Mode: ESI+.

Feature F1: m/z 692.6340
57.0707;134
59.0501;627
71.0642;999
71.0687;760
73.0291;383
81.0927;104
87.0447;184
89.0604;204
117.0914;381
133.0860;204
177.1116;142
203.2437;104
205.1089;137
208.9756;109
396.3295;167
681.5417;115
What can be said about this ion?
Ion formula probably C47H82NO2+. A better scan would help confirm this. Some main peaks are unassigned, so the spectrum may be mixed. It comes off at 19.0 min. CE 20.

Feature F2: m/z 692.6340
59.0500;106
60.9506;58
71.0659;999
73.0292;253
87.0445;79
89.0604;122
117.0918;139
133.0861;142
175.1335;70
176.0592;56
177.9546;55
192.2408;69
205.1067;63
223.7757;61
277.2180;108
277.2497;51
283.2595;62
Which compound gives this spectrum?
Ion formula probably C47H82NO2+. A better scan would help confirm this. Some main peaks are unassigned, so the spectrum may be mixed. It comes off at 20.5 min. CE 20.

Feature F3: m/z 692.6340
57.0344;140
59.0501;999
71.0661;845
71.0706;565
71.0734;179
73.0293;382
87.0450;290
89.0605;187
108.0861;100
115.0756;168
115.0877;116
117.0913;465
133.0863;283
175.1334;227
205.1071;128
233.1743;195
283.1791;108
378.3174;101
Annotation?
Ion formula probably C47H82NO2+. A better scan would help confirm this. (p = 0.69). It comes off at 27.9 min. CE 20.
Candidates for C47H78O2 [M+NH4]+, with the chance of each: CCCCCC=CCC=CCC=CCCCCC(=O)OC1CCC2(C)C(=CCC3C2CCC2(C)C(C(C)CCC(CC)C(C)C)CCC32)C1 (6%) | not listed (94%)
Peaks: 57.0344 C3H5O+ | 59.0501 C3H7O+ | 73.0293 C3H5O2+ | 87.0450 C4H7O2+ | 115.0756 C6H11O2+ | 117.0913 C6H13O2+ | 378.3174 C27H40N+

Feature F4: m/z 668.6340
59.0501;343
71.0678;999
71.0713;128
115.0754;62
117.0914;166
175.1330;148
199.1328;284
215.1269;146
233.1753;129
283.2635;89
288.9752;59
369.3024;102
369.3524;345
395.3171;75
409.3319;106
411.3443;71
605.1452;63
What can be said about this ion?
Ion formula C45H82NO2+; adduct and structure open. A better scan would help confirm this. Some main peaks are unassigned, so the spectrum may be mixed. It comes off at 25.0 min. CE 20.

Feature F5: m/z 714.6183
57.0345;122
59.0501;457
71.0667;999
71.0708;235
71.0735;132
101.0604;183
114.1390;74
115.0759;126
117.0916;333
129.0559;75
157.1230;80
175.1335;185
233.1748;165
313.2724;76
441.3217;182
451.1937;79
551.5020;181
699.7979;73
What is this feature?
Ion formula probably C47H81NNaO2+. This ion alone may not settle the call. (p = 0.81). It comes off at 23.8 min. CE 20.
Peaks: 57.0345 C3H5O+ | 59.0501 C3H7O+ | 101.0604 C5H9O2+ | 115.0759 C6H11O2+ | 117.0916 C6H13O2+

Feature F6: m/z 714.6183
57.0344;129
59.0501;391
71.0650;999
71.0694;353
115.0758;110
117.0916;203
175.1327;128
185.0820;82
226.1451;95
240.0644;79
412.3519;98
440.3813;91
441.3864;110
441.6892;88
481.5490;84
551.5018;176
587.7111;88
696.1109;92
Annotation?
Ion formula probably C47H81NNaO2+. This ion alone may not settle the call. Some main peaks are unassigned, so the spectrum may be mixed. It comes off at 19.8 min. CE 20.

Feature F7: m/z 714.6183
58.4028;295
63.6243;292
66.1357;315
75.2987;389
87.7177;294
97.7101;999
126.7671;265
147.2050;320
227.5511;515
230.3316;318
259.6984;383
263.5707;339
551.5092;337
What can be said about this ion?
Ion formula probably C47H81NNaO2+. This ion alone may not settle the call. Some main peaks are unassigned, so the spectrum may be mixed. It comes off at 22.4 min. CE 20.

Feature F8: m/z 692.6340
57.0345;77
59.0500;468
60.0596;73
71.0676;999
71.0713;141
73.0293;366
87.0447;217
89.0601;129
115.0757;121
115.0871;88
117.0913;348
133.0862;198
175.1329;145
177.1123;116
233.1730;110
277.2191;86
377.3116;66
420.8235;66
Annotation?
Ion formula probably C47H82NO2+. A better scan would help confirm this. It comes off at 26.5 min. CE 20.

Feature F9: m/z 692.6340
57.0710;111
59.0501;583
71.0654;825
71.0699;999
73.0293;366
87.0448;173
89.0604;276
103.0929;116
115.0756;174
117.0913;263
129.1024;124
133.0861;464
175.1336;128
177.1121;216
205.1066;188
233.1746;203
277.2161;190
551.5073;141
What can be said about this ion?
Ion formula probably C47H82NO2+. A better scan would help confirm this. Some main peaks are unassigned, so the spectrum may be mixed. It comes off at 24.7 min. CE 20.

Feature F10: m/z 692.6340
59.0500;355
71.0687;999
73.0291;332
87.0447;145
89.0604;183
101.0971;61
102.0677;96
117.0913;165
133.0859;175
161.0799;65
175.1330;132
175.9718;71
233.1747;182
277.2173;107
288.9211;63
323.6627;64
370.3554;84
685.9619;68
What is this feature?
Ion formula probably C47H82NO2+. A better scan would help confirm this. It comes off at 21.9 min. CE 20.

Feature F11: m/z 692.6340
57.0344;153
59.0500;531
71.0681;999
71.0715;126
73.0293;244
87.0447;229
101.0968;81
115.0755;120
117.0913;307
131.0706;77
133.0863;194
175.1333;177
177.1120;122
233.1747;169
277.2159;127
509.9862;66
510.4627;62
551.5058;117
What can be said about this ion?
Ion formula probably C47H82NO2+. A better scan would help confirm this. (p = 0.69). It comes off at 27.3 min. CE 20.
Peaks: 57.0344 C3H5O+ | 59.0500 C3H7O+ | 73.0293 C3H5O2+ | 87.0447 C4H7O2+ | 101.0968 C6H13O+ | 115.0755 C6H11O2+ | 117.0913 C6H13O2+ | 277.2159 C18H29O2+ | 510.4627 C35H60NO+

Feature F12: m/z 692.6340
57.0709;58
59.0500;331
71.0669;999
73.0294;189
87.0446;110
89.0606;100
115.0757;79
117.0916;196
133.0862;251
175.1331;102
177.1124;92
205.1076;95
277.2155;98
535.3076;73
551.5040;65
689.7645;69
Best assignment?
Ion formula probably C47H82NO2+. A better scan would help confirm this. Some main peaks are unassigned, so the spectrum may be mixed. It comes off at 19.9 min. CE 20.

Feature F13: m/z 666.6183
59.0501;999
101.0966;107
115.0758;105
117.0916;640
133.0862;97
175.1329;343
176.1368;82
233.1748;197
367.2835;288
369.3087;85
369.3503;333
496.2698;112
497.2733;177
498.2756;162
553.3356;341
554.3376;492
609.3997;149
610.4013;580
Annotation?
Ion formula C45H80NO2+; adduct and structure open. A better scan would help confirm this. It comes off at 23.2 min. CE 20.

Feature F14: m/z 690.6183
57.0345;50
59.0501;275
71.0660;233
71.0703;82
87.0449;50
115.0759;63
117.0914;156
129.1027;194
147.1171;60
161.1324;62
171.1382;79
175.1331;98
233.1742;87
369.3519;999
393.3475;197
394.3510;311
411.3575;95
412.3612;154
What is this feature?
Likely the lipid CE 20:4 (C47H76O2, [M+NH4]+). (p = 0.74). It comes off at 21.6 min. CE 20.
Peaks: 57.0345 C3H5O+ | 59.0501 C3H7O+ | 87.0449 C4H7O2+ | 115.0759 C6H11O2+ | 117.0914 C6H13O2+ | 147.1171 C11H15+ | 161.1324 C12H17+ | 171.1382 C10H19O2+ | 369.3519 C27H45+ | 412.3612 C28H46NO+

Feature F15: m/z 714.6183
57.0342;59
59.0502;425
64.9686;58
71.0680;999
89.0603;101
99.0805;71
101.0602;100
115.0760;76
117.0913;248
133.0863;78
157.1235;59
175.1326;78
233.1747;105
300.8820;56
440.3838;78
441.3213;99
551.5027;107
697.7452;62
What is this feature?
Ion formula probably C47H81NNaO2+. This ion alone may not settle the call. (p = 0.60). It comes off at 26.9 min. CE 20.
Peaks: 57.0342 C3H5O+ | 59.0502 C3H7O+ | 99.0805 C6H11O+ | 101.0602 C5H9O2+ | 115.0760 C6H11O2+ | 117.0913 C6H13O2+ | 440.3838 C28H51NNaO+

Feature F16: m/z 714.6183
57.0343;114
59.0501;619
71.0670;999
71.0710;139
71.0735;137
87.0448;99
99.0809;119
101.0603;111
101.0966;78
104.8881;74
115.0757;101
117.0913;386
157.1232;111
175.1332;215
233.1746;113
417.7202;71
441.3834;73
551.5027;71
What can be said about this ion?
Ion formula probably C47H81NNaO2+. This ion alone may not settle the call. (p = 0.64). It comes off at 26.0 min. CE 20.
Peaks: 57.0343 C3H5O+ | 59.0501 C3H7O+ | 87.0448 C4H7O2+ | 99.0809 C6H11O+ | 101.0603 C5H9O2+ | 101.0966 C6H13O+ | 115.0757 C6H11O2+ | 117.0913 C6H13O2+

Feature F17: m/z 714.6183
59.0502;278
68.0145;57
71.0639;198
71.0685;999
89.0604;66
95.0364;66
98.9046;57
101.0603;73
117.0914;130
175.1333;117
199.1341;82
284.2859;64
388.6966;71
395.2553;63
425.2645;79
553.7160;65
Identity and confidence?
Ion formula probably C49H80NO2+. A better scan would help confirm this. Some main peaks are unassigned, so the spectrum may be mixed. It comes off at 21.2 min. CE 20.

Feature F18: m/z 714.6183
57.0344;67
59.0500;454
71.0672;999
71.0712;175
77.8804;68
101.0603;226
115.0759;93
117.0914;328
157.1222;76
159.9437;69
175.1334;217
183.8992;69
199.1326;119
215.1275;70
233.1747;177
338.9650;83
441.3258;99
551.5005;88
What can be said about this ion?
Ion formula probably C47H81NNaO2+. This ion alone may not settle the call. (p = 0.52). It comes off at 25.5 min. CE 20.
Peaks: 57.0344 C3H5O+ | 59.0500 C3H7O+ | 101.0603 C5H9O2+ | 115.0759 C6H11O2+ | 117.0914 C6H13O2+

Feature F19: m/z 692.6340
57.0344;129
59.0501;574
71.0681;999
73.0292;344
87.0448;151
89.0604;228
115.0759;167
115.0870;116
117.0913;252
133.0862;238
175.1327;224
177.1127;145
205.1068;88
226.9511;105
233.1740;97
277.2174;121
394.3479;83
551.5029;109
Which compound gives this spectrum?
Ion formula probably C47H82NO2+. A better scan would help confirm this. (p = 0.69). It comes off at 29.0 min. CE 20.
Peaks: 57.0344 C3H5O+ | 59.0501 C3H7O+ | 73.0292 C3H5O2+ | 87.0448 C4H7O2+ | 115.0759 C6H11O2+ | 117.0913 C6H13O2+ | 277.2174 C18H29O2+ | 394.3479 C28H44N+

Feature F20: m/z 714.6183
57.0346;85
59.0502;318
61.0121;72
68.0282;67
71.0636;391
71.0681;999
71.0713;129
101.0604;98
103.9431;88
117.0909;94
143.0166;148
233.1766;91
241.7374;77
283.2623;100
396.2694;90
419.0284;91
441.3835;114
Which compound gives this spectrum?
Ion formula probably C47H81NNaO2+. This ion alone may not settle the call. Some main peaks are unassigned, so the spectrum may be mixed. It comes off at 19.2 min. CE 20.

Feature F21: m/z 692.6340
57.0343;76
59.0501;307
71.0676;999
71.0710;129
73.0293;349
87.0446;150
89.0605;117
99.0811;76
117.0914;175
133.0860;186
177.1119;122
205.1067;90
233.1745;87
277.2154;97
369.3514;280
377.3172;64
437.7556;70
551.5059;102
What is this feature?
Ion formula probably C47H82NO2+. Class: Steroids and steroid derivatives. A better scan would help confirm this. (p = 0.86). It comes off at 23.3 min. CE 20.
Peaks: 57.0343 C3H5O+ | 59.0501 C3H7O+ | 73.0293 C3H5O2+ | 87.0446 C4H7O2+ | 99.0811 C6H11O+ | 117.0914 C6H13O2+ | 277.2154 C18H29O2+ | 369.3514 C27H45+ | 377.3172 C28H41+

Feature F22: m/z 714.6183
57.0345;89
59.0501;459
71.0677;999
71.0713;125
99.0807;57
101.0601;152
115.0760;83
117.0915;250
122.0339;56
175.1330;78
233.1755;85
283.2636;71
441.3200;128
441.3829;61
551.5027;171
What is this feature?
Ion formula probably C47H81NNaO2+. This ion alone may not settle the call. Some main peaks are unassigned, so the spectrum may be mixed. It comes off at 22.0 min. CE 20.

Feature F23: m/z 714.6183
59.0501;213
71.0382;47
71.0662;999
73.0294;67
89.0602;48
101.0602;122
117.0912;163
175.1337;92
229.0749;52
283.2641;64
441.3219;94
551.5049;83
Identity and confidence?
Ion formula probably C47H81NNaO2+. This ion alone may not settle the call. Some main peaks are unassigned, so the spectrum may be mixed. It comes off at 18.6 min. CE 20.

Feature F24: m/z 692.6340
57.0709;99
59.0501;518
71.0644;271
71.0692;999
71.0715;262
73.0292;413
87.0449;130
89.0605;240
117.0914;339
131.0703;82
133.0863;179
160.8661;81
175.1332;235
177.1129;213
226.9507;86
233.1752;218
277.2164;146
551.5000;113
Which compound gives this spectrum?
Ion formula probably C47H82NO2+. A better scan would help confirm this. (p = 0.69). It comes off at 25.3 min. CE 20.
Peaks: 57.0709 C4H9+ | 59.0501 C3H7O+ | 73.0292 C3H5O2+ | 87.0449 C4H7O2+ | 117.0914 C6H13O2+ | 277.2164 C18H29O2+

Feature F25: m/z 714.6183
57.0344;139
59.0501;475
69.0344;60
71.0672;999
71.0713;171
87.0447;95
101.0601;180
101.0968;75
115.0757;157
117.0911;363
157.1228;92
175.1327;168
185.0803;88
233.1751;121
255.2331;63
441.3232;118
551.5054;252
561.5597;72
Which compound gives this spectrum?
Ion formula probably C47H81NNaO2+. This ion alone may not settle the call. (p = 0.58). It comes off at 28.3 min. CE 20.
Peaks: 57.0344 C3H5O+ | 59.0501 C3H7O+ | 69.0344 C4H5O+ | 87.0447 C4H7O2+ | 101.0601 C5H9O2+ | 101.0968 C6H13O+ | 115.0757 C6H11O2+ | 117.0911 C6H13O2+ | 255.2331 C16H31O2+

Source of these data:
Source: Homo sapiens
Instrument: Thermo Q Exactive Plus Orbitrap
Study design: In-depth lipidomics of human subcutaneous and visceral white adipose tissue from lean and obese individuals, building a reference lipidome. Tissue pools by depot and phenotype were analysed with several chromatography and acquisition methods.
Clinical group: obese
Material: adipose tissue
This injection: depot location: Visceral
Project: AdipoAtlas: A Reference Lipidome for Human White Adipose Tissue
